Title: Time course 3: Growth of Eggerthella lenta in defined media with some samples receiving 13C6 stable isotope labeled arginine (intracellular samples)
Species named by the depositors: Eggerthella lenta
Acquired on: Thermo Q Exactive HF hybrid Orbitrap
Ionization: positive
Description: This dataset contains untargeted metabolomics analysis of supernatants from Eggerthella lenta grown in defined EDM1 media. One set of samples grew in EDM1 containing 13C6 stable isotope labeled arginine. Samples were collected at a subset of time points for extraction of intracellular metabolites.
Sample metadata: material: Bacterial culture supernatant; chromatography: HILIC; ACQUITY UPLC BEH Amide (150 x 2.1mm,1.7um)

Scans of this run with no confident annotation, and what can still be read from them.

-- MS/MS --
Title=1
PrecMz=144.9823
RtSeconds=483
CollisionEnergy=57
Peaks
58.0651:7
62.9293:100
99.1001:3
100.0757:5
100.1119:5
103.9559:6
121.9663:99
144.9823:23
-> Reads as inorganic or metal-containing ion.

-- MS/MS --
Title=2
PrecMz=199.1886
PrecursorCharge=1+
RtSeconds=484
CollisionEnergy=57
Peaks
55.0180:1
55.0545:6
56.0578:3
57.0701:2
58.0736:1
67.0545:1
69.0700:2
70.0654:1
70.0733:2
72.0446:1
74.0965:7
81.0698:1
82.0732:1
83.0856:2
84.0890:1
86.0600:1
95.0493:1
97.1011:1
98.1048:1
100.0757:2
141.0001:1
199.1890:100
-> Fragments with one fitting formula: 74.0965 C4H12N+.

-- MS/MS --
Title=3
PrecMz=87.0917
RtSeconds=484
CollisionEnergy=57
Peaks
59.0606:3 [C2H7N2+ loss of C2H4]
64.0705:1
67.0898:1
70.0652:41 [C4H8N+ loss of NH3]
87.0918:100 [precursor]
-> Ion C4H11N2+, likely [M+H]+ of C4H10N2; structure open.
Possible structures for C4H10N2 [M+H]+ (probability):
  3-iminobutan-2-amine, CC(=N)C(C)N 0.08
  2-methylcyclopropane-1,1-diamine, CC1CC1(N)N 0.03
  none of these 0.89
